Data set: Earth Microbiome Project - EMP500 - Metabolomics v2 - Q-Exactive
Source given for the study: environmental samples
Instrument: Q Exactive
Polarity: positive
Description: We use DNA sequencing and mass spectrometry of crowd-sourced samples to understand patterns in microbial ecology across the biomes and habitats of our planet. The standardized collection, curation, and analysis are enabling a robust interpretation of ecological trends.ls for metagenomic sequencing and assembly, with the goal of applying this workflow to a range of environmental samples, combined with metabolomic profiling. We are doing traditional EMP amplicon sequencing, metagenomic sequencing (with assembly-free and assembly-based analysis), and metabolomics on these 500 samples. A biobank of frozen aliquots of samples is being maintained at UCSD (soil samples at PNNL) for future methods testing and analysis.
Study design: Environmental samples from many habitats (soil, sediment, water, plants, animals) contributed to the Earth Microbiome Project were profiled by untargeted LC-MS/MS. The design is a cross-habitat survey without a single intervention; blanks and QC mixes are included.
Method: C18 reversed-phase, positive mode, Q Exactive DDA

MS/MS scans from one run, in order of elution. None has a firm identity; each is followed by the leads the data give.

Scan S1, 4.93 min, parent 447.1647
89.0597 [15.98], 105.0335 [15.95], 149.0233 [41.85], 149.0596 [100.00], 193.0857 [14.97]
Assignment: Ion formula probably C23H27O9+.
Peak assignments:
m/z 89.0597 C4H9O2+
m/z 105.0335 C7H5O+
m/z 149.0233 C8H5O3+
m/z 149.0596 C9H9O2+
m/z 193.0857 C11H13O3+

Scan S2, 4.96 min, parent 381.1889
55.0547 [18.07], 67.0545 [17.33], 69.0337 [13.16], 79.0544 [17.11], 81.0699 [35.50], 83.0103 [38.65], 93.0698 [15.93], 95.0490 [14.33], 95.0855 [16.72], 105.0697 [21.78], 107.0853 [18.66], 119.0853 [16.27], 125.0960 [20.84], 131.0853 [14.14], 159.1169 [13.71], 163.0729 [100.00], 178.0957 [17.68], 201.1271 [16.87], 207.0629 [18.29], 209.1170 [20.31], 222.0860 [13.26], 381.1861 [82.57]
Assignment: Ion formula probably C18H30NaO7+. This ion alone may not settle the call.
Peak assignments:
m/z 55.0547 C4H7+
m/z 67.0545 C5H7+
m/z 69.0337 C4H5O+
m/z 79.0544 C6H7+
m/z 81.0699 C6H9+
m/z 83.0103 C2H4NaO2+
m/z 93.0698 C7H9+
m/z 95.0490 C6H7O+
m/z 95.0855 C7H11+
m/z 105.0697 C8H9+
m/z 107.0853 C8H11+
m/z 119.0853 C9H11+
m/z 125.0960 C8H13O+
m/z 131.0853 C10H11+
m/z 159.1169 C12H15+
m/z 163.0729 C8H12NaO2+
m/z 201.1271 C14H17O+ (loss of C4H13NaO6)
m/z 207.0629 C9H12NaO4+ (loss of C9H18O3)
m/z 209.1170 C12H17O3+ (loss of C6H13NaO4)
m/z 381.1861 C18H30NaO7+ (precursor)

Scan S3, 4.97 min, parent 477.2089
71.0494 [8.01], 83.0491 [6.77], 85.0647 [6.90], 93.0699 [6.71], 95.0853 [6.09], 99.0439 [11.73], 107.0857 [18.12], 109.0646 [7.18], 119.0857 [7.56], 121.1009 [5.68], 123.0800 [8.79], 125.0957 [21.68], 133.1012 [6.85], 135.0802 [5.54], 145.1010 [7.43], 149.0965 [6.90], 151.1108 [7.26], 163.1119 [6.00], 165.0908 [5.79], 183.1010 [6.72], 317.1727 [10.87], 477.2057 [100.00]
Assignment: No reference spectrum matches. Candidate ion formulas, none certain: C18H38O12P+, score 0.17; C23H34NaO9+, score 0.15. Fragments with one fitting formula: 163.1119 C11H15O+, 149.0965 C10H13O+, 145.1010 C11H13+, 135.0802 C9H11O+, 133.1012 C10H13+, 125.0957 C8H13O+, 123.0800 C8H11O+, 121.1009 C9H13+, 119.0857 C9H11+, 109.0646 C7H9O+, 107.0857 C8H11+, 99.0439 C5H7O2+, 95.0853 C7H11+, 93.0699 C7H9+, 85.0647 C5H9O+, 83.0491 C5H7O+, 71.0494 C4H7O+.

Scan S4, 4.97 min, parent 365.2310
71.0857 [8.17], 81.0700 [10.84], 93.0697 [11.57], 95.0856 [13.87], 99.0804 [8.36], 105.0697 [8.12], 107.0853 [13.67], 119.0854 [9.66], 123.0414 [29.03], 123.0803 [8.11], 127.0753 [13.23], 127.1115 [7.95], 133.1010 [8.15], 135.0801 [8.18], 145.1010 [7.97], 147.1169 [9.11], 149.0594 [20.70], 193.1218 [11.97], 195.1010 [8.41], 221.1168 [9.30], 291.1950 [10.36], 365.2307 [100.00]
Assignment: Ion formula probably C21H33O5+. A better scan would help confirm this.
Peak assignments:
m/z 71.0857 C5H11+
m/z 81.0700 C6H9+
m/z 93.0697 C7H9+
m/z 95.0856 C7H11+
m/z 99.0804 C6H11O+
m/z 105.0697 C8H9+
m/z 107.0853 C8H11+
m/z 119.0854 C9H11+
m/z 123.0803 C8H11O+
m/z 127.0753 C7H11O2+
m/z 127.1115 C8H15O+
m/z 133.1010 C10H13+
m/z 135.0801 C9H11O+
m/z 145.1010 C11H13+
m/z 147.1169 C11H15+
m/z 149.0594 C9H9O2+
m/z 193.1218 C12H17O2+ (loss of C9H16O3)
m/z 195.1010 C11H15O3+ (loss of C10H18O2)
m/z 221.1168 C13H17O3+ (loss of C8H16O2)
m/z 291.1950 C18H27O3+ (loss of C3H6O2)
m/z 365.2307 C21H33O5+ (precursor)

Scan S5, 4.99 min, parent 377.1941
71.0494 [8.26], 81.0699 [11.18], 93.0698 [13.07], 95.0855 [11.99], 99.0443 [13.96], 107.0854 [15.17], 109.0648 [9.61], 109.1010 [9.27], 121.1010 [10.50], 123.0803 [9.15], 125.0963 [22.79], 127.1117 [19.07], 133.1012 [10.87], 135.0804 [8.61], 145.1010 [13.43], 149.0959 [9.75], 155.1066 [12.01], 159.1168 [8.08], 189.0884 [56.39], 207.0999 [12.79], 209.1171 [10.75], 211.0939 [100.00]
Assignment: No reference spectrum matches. No formula scored well. Fragments with one fitting formula: 159.1168 C12H15+, 155.1066 C9H15O2+, 149.0959 C10H13O+, 145.1010 C11H13+, 135.0804 C9H11O+, 133.1012 C10H13+, 127.1117 C8H15O+, 125.0963 C8H13O+, 123.0803 C8H11O+, 121.1010 C9H13+, 109.1010 C8H13+, 109.0648 C7H9O+, 107.0854 C8H11+, 99.0443 C5H7O2+, 95.0855 C7H11+, 93.0698 C7H9+, 81.0699 C6H9+, 71.0494 C4H7O+.

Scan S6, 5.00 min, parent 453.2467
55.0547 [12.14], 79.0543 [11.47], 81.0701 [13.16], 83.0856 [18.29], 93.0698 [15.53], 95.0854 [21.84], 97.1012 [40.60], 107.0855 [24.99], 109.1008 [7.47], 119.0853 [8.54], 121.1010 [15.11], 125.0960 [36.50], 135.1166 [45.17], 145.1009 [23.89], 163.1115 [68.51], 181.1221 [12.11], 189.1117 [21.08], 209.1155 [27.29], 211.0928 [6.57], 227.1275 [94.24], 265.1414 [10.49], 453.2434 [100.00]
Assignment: Possibly a dimer of the ion at 227.1275. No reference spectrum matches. Candidate ion formulas, none certain: C24H37O8+, score 0.19. Fragments with one fitting formula: 163.1115 C11H15O+, 145.1009 C11H13+, 135.1166 C10H15+, 125.0960 C8H13O+, 121.1010 C9H13+, 119.0853 C9H11+, 109.1008 C8H13+, 107.0855 C8H11+, 97.1012 C7H13+, 95.0854 C7H11+, 93.0698 C7H9+, 83.0856 C6H11+, 81.0701 C6H9+, 79.0543 C6H7+, 55.0547 C4H7+.

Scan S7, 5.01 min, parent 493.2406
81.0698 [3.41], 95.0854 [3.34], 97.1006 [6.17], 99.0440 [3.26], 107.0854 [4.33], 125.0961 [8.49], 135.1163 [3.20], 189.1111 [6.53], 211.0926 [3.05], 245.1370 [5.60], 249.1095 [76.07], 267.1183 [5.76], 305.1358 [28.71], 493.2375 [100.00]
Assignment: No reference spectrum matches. No formula scored well. Fragments with one fitting formula: 125.0961 C8H13O+, 107.0854 C8H11+.

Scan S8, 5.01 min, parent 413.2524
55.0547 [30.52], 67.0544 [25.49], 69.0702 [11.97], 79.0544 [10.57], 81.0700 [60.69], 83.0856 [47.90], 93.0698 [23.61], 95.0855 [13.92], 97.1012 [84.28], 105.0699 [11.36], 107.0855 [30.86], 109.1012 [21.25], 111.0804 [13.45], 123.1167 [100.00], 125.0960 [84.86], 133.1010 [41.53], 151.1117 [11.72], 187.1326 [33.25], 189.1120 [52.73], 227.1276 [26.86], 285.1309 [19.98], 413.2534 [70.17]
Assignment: Ion formula probably C22H37O7+.
Peak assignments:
m/z 55.0547 C4H7+
m/z 67.0544 C5H7+
m/z 69.0702 C5H9+
m/z 79.0544 C6H7+
m/z 81.0700 C6H9+
m/z 83.0856 C6H11+
m/z 93.0698 C7H9+
m/z 95.0855 C7H11+
m/z 97.1012 C7H13+
m/z 105.0699 C8H9+
m/z 107.0855 C8H11+
m/z 109.1012 C8H13+
m/z 111.0804 C7H11O+
m/z 123.1167 C9H15+
m/z 125.0960 C8H13O+
m/z 133.1010 C10H13+
m/z 151.1117 C10H15O+
m/z 187.1326 C10H19O3+
m/z 189.1120 C9H17O4+
m/z 227.1276 C12H19O4+ (loss of C10H18O3)
m/z 413.2534 C22H37O7+ (precursor)

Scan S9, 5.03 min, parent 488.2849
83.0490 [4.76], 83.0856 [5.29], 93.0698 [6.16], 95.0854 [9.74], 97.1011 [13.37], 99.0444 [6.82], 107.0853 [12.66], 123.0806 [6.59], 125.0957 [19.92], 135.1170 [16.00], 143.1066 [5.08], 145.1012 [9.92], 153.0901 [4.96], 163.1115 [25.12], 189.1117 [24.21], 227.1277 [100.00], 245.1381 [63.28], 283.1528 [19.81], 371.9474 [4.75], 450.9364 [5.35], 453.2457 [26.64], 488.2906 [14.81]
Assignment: Ion formula probably C24H42NO9+. This ion alone may not settle the call.
Peak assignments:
m/z 83.0490 C5H7O+
m/z 83.0856 C6H11+
m/z 93.0698 C7H9+
m/z 95.0854 C7H11+
m/z 97.1011 C7H13+
m/z 99.0444 C5H7O2+
m/z 107.0853 C8H11+
m/z 123.0806 C8H11O+
m/z 125.0957 C8H13O+
m/z 135.1170 C10H15+
m/z 143.1066 C8H15O2+
m/z 145.1012 C11H13+
m/z 153.0901 C9H13O2+
m/z 163.1115 C11H15O+
m/z 189.1117 C9H17O4+
m/z 227.1277 C12H19O4+
m/z 245.1381 C12H21O5+
m/z 488.2906 C24H42NO9+ (precursor)

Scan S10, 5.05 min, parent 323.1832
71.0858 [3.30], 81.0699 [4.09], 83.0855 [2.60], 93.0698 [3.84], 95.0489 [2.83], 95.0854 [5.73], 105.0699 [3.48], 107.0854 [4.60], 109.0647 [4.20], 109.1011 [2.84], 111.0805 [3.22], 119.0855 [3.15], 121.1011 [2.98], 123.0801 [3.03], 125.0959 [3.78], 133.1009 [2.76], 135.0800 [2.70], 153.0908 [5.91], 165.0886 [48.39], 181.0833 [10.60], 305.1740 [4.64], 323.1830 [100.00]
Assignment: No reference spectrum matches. Candidate ion formulas, none certain: C16H28NaO5+, score 0.24. Fragments with one fitting formula: 135.0800 C9H11O+, 133.1009 C10H13+, 125.0959 C8H13O+, 123.0801 C8H11O+, 121.1011 C9H13+, 119.0855 C9H11+, 111.0805 C7H11O+, 109.1011 C8H13+, 109.0647 C7H9O+, 107.0854 C8H11+, 105.0699 C8H9+, 95.0854 C7H11+, 95.0489 C6H7O+, 93.0698 C7H9+, 83.0855 C6H11+, 81.0699 C6H9+, 71.0858 C5H11+.

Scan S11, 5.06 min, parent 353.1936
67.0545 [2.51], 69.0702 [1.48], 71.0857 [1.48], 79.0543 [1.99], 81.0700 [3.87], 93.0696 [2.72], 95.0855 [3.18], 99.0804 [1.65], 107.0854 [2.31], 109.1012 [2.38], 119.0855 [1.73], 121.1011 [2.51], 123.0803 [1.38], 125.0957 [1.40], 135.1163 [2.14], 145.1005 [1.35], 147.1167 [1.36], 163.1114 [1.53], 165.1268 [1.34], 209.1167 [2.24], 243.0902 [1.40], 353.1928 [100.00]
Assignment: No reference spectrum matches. Candidate ion formulas, none certain: C17H30NaO6+, score 0.26; C23H29OS+, score 0.10. Fragments with one fitting formula: 163.1114 C11H15O+, 147.1167 C11H15+, 135.1163 C10H15+, 125.0957 C8H13O+, 123.0803 C8H11O+, 121.1011 C9H13+, 119.0855 C9H11+, 109.1012 C8H13+, 107.0854 C8H11+, 99.0804 C6H11O+, 95.0855 C7H11+, 93.0696 C7H9+, 81.0700 C6H9+, 79.0543 C6H7+, 71.0857 C5H11+, 69.0702 C5H9+, 67.0545 C5H7+.

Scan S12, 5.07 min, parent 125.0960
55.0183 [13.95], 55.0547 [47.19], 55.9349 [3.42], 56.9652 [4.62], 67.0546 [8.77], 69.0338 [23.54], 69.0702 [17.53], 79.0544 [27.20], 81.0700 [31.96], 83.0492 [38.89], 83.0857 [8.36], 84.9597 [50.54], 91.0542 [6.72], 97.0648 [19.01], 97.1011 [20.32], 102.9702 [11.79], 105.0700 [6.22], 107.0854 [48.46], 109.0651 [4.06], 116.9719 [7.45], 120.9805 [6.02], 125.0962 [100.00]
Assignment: C8H13O+; most likely C8H12O as [M+H]+. No structure assigned.
Peak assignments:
m/z 55.0183 C3H3O+ (loss of C5H10)
m/z 55.0547 C4H7+ (loss of C4H6O)
m/z 67.0546 C5H7+ (loss of C3H6O)
m/z 69.0338 C4H5O+ (loss of C4H8)
m/z 69.0702 C5H9+ (loss of C3H4O)
m/z 79.0544 C6H7+ (loss of C2H6O)
m/z 81.0700 C6H9+ (loss of C2H4O)
m/z 83.0492 C5H7O+ (loss of C3H6)
m/z 83.0857 C6H11+ (loss of C2H2O)
m/z 91.0542 C7H7+ (loss of CH6O)
m/z 97.0648 C6H9O+ (loss of C2H4)
m/z 97.1011 C7H13+ (loss of CO)
m/z 107.0854 C8H11+ (loss of H2O)
m/z 109.0651 C7H9O+ (loss of CH4)
m/z 125.0962 C8H13O+ (precursor)

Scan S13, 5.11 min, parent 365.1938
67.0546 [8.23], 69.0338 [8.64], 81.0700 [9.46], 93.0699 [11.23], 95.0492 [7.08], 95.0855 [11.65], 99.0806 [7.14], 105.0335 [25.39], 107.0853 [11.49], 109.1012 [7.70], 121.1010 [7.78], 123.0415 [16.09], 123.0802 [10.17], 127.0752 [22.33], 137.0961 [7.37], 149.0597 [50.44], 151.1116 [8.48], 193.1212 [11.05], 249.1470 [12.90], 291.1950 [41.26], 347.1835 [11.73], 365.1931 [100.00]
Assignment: Ion formula probably C18H30NaO6+.
Peak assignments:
m/z 67.0546 C5H7+
m/z 69.0338 C4H5O+
m/z 81.0700 C6H9+
m/z 93.0699 C7H9+
m/z 95.0492 C6H7O+
m/z 95.0855 C7H11+
m/z 99.0806 C6H11O+
m/z 105.0335 C7H5O+
m/z 107.0853 C8H11+
m/z 109.1012 C8H13+
m/z 121.1010 C9H13+
m/z 123.0415 C5H8NaO2+
m/z 123.0802 C8H11O+
m/z 127.0752 C7H11O2+
m/z 137.0961 C9H13O+
m/z 149.0597 C9H9O2+
m/z 151.1116 C10H15O+
m/z 249.1470 C13H22NaO3+ (loss of C5H8O3)
m/z 291.1950 C18H27O3+ (loss of H3NaO3)
m/z 347.1835 C18H28NaO5+ (loss of H2O)
m/z 365.1931 C18H30NaO6+ (precursor)

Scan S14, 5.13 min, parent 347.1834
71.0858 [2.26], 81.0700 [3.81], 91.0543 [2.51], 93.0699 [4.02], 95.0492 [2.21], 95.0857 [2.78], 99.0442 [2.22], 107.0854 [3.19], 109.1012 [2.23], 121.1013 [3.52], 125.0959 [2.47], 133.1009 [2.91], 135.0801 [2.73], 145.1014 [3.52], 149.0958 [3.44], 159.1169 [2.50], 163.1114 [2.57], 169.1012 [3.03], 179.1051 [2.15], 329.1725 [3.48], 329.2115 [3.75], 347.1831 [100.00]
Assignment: Ion formula probably C18H28NaO5+. This ion alone may not settle the call.
Peak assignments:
m/z 71.0858 C5H11+
m/z 81.0700 C6H9+
m/z 91.0543 C7H7+
m/z 93.0699 C7H9+
m/z 95.0492 C6H7O+
m/z 95.0857 C7H11+
m/z 99.0442 C5H7O2+
m/z 107.0854 C8H11+
m/z 109.1012 C8H13+
m/z 121.1013 C9H13+
m/z 125.0959 C8H13O+
m/z 133.1009 C10H13+
m/z 135.0801 C9H11O+
m/z 145.1014 C11H13+
m/z 149.0958 C10H13O+ (loss of C8H15NaO4)
m/z 159.1169 C12H15+ (loss of C6H13NaO5)
m/z 163.1114 C11H15O+ (loss of C7H13NaO4)
m/z 169.1012 C13H13+ (loss of C5H15NaO5)
m/z 179.1051 C9H16NaO2+ (loss of C9H12O3)
m/z 329.1725 C18H26NaO4+ (loss of H2O)
m/z 347.1831 C18H28NaO5+ (precursor)

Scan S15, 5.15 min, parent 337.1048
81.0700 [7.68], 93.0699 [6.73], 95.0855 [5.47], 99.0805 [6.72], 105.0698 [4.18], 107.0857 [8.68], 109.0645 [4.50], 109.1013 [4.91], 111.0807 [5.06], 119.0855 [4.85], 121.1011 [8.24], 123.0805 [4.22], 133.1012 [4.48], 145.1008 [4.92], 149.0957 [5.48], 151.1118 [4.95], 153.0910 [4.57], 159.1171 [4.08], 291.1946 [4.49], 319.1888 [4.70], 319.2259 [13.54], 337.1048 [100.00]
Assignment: C18H18NaO5+; most likely C18H18O5 as [M+Na]+. No structure assigned. A better scan would help confirm this.
Peak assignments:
m/z 81.0700 C6H9+
m/z 93.0699 C7H9+
m/z 95.0855 C7H11+
m/z 99.0805 C6H11O+
m/z 105.0698 C8H9+
m/z 107.0857 C8H11+
m/z 109.0645 C7H9O+
m/z 109.1013 C8H13+
m/z 111.0807 C7H11O+
m/z 119.0855 C9H11+
m/z 121.1011 C9H13+
m/z 123.0805 C8H11O+
m/z 133.1012 C10H13+
m/z 145.1008 C11H13+ (loss of C7H5NaO5)
m/z 149.0957 C10H13O+ (loss of C8H5NaO4)
m/z 151.1118 C10H15O+ (loss of C8H3NaO4)
m/z 153.0910 C9H13O2+ (loss of C9H5NaO3)
m/z 159.1171 C12H15+ (loss of C6H3NaO5)
m/z 337.1048 C18H18NaO5+ (precursor)

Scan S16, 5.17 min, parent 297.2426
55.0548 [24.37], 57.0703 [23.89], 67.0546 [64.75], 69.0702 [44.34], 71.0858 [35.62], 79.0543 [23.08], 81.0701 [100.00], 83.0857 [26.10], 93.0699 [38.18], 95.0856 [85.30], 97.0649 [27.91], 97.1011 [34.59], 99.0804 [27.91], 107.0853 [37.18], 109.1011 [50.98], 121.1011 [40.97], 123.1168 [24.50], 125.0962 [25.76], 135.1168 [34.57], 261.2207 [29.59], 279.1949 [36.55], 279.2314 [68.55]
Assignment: Tentatively the lipid FA 18:1;O2 (C18H34O4, [M+H-H2O]+).
Peak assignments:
m/z 55.0548 C4H7+
m/z 57.0703 C4H9+
m/z 67.0546 C5H7+
m/z 69.0702 C5H9+
m/z 71.0858 C5H11+
m/z 79.0543 C6H7+
m/z 81.0701 C6H9+
m/z 83.0857 C6H11+
m/z 93.0699 C7H9+
m/z 95.0856 C7H11+
m/z 97.0649 C6H9O+
m/z 97.1011 C7H13+
m/z 99.0804 C6H11O+ (loss of C12H22O2)
m/z 107.0853 C8H11+ (loss of C10H22O3)
m/z 109.1011 C8H13+ (loss of C10H20O3)
m/z 121.1011 C9H13+ (loss of C9H20O3)
m/z 123.1168 C9H15+ (loss of C9H18O3)
m/z 125.0962 C8H13O+ (loss of C10H20O2)
m/z 135.1168 C10H15+ (loss of C8H18O3)
m/z 261.2207 C18H29O+ (loss of 2 H2O)
m/z 279.2314 C18H31O2+ (loss of H2O)

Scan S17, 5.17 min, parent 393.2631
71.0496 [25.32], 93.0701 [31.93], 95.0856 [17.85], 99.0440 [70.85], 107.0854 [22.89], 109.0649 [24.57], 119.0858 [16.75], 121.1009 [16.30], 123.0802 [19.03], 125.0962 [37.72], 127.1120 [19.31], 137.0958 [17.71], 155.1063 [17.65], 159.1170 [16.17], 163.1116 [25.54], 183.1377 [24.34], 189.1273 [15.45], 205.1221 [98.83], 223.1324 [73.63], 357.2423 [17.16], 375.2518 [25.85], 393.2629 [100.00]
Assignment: The ion is C23H37O5+. A better scan would help confirm this.
Peak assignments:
m/z 71.0496 C4H7O+
m/z 93.0701 C7H9+
m/z 95.0856 C7H11+
m/z 99.0440 C5H7O2+
m/z 107.0854 C8H11+
m/z 109.0649 C7H9O+
m/z 119.0858 C9H11+
m/z 121.1009 C9H13+
m/z 123.0802 C8H11O+
m/z 125.0962 C8H13O+
m/z 127.1120 C8H15O+
m/z 137.0958 C9H13O+
m/z 155.1063 C9H15O2+
m/z 159.1170 C12H15+
m/z 163.1116 C11H15O+
m/z 183.1377 C11H19O2+
m/z 189.1273 C13H17O+
m/z 205.1221 C13H17O2+ (loss of C10H20O3)
m/z 223.1324 C13H19O3+ (loss of C10H18O2)
m/z 357.2423 C23H33O3+ (loss of 2 H2O)
m/z 375.2518 C23H35O4+ (loss of H2O)
m/z 393.2629 C23H37O5+ (precursor)

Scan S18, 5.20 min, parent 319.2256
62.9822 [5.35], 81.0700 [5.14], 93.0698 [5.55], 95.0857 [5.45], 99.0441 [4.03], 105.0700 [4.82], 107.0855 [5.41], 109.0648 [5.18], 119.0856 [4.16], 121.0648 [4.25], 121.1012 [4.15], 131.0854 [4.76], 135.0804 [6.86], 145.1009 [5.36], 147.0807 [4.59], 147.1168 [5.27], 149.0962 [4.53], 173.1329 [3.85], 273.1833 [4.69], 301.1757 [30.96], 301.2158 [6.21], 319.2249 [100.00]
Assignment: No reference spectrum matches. No formula scored well. Neutral losses: H2O to 301.2158, C2H6O to 273.1833. Fragments with one fitting formula: 173.1329 C13H17+, 149.0962 C10H13O+, 147.1168 C11H15+, 145.1009 C11H13+, 135.0804 C9H11O+, 131.0854 C10H11+, 121.1012 C9H13+, 121.0648 C8H9O+, 119.0856 C9H11+, 109.0648 C7H9O+, 107.0855 C8H11+, 105.0700 C8H9+, 99.0441 C5H7O2+, 95.0857 C7H11+, 93.0698 C7H9+, 81.0700 C6H9+.

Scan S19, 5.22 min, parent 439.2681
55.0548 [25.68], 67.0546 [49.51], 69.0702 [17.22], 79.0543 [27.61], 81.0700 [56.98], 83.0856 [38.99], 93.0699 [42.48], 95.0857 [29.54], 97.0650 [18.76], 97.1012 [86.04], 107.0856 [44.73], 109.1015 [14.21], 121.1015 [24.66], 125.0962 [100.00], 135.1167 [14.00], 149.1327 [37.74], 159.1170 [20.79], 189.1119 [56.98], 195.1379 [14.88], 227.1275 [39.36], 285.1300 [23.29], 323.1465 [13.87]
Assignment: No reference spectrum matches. Candidate ion formulas, none certain: C24H39O7+, score 0.44. Fragments with one fitting formula: 159.1170 C12H15+, 149.1327 C11H17+, 135.1167 C10H15+, 125.0962 C8H13O+, 121.1015 C9H13+, 109.1015 C8H13+, 107.0856 C8H11+, 97.1012 C7H13+, 97.0650 C6H9O+, 95.0857 C7H11+, 93.0699 C7H9+, 83.0856 C6H11+, 81.0700 C6H9+, 79.0543 C6H7+, 69.0702 C5H9+, 67.0546 C5H7+.

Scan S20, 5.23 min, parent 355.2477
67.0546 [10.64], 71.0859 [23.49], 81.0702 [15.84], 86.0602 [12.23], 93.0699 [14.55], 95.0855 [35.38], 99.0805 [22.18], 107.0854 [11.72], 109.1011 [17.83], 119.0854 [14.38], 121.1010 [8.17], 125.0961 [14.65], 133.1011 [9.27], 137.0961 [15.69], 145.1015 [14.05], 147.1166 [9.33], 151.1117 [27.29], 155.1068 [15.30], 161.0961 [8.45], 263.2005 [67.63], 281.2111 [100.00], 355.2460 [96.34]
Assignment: C20H35O5+; most likely C20H34O5 as [M+H]+. No structure assigned.
Peak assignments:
m/z 67.0546 C5H7+
m/z 71.0859 C5H11+
m/z 81.0702 C6H9+
m/z 93.0699 C7H9+
m/z 95.0855 C7H11+
m/z 99.0805 C6H11O+
m/z 107.0854 C8H11+
m/z 109.1011 C8H13+
m/z 119.0854 C9H11+
m/z 121.1010 C9H13+
m/z 125.0961 C8H13O+
m/z 133.1011 C10H13+
m/z 137.0961 C9H13O+
m/z 145.1015 C11H13+
m/z 147.1166 C11H15+
m/z 151.1117 C10H15O+
m/z 155.1068 C9H15O2+
m/z 161.0961 C11H13O+ (loss of C9H22O4)
m/z 263.2005 C17H27O2+ (loss of C3H8O3)
m/z 281.2111 C17H29O3+ (loss of C3H6O2)
m/z 355.2460 C20H35O5+ (precursor)

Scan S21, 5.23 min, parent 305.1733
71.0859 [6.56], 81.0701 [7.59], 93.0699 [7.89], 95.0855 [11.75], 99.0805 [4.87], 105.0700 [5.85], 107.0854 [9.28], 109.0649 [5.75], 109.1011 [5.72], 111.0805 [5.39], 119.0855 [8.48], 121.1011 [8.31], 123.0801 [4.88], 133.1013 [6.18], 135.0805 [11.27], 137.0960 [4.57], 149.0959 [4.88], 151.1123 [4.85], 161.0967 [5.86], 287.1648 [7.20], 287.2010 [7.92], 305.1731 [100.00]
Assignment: Ion formula probably C18H25O4+. A better scan would help confirm this.
Peak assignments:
m/z 71.0859 C5H11+
m/z 81.0701 C6H9+
m/z 93.0699 C7H9+
m/z 95.0855 C7H11+
m/z 99.0805 C6H11O+
m/z 105.0700 C8H9+
m/z 107.0854 C8H11+ (loss of C10H14O4)
m/z 109.0649 C7H9O+ (loss of C11H16O3)
m/z 109.1011 C8H13+ (loss of C10H12O4)
m/z 111.0805 C7H11O+ (loss of C11H14O3)
m/z 119.0855 C9H11+ (loss of C9H14O4)
m/z 121.1011 C9H13+ (loss of C9H12O4)
m/z 123.0801 C8H11O+ (loss of C10H14O3)
m/z 133.1013 C10H13+ (loss of C8H12O4)
m/z 135.0805 C9H11O+ (loss of C9H14O3)
m/z 137.0960 C9H13O+ (loss of C9H12O3)
m/z 149.0959 C10H13O+ (loss of C8H12O3)
m/z 151.1123 C10H15O+ (loss of C8H10O3)
m/z 161.0967 C11H13O+ (loss of C7H12O3)
m/z 287.1648 C18H23O3+ (loss of H2O)
m/z 305.1731 C18H25O4+ (precursor)

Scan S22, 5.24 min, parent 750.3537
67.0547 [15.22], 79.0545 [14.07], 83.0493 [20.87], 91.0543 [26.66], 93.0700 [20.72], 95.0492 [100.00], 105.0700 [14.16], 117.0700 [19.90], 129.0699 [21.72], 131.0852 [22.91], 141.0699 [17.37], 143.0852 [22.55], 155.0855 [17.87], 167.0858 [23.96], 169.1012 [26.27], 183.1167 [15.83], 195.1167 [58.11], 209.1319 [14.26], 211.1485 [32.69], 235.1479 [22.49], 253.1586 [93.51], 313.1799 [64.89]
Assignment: C34H56NO17+; most likely C34H52O17 as [M+NH4]+. No structure assigned.
Peak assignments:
m/z 67.0547 C5H7+
m/z 79.0545 C6H7+
m/z 83.0493 C5H7O+
m/z 91.0543 C7H7+
m/z 93.0700 C7H9+
m/z 95.0492 C6H7O+
m/z 105.0700 C8H9+
m/z 117.0700 C9H9+
m/z 129.0699 C10H9+
m/z 131.0852 C10H11+
m/z 141.0699 C11H9+
m/z 143.0852 C11H11+
m/z 155.0855 C12H11+
m/z 167.0858 C13H11+
m/z 169.1012 C13H13+
m/z 183.1167 C14H15+
m/z 195.1167 C15H15+
m/z 209.1319 C16H17+
m/z 211.1485 C16H19+
m/z 235.1479 C18H19+
m/z 253.1586 C18H21O+
m/z 313.1799 C20H25O3+
